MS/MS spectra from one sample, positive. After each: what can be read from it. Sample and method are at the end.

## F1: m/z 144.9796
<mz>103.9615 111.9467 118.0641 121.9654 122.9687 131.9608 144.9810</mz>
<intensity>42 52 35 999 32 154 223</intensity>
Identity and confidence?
Likely inorganic or metal-containing ion. This scan alone may not settle the call. Estimated probability 0.61. RT 10.2 min.

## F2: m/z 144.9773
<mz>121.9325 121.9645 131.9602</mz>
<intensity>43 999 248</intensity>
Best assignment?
Likely inorganic or metal-containing ion. This scan alone may not settle the call. Estimated probability 0.76. RT 10.2 min.

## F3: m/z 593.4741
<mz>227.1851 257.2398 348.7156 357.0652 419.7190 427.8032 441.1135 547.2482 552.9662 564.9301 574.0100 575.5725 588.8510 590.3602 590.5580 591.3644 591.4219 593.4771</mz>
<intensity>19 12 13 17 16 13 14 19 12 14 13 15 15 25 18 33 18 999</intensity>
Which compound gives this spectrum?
Tentative composition C36H65O6+. This scan alone may not settle the call. RT 10.3 min.

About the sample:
Sample origin: Homo sapiens
Instrument: maXis
Study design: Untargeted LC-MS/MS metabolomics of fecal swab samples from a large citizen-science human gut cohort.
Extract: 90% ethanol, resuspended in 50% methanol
Clinical group: unhealthy (not otherwise specified)
Material: feces
Title: AmericanGut3K dataset
Repository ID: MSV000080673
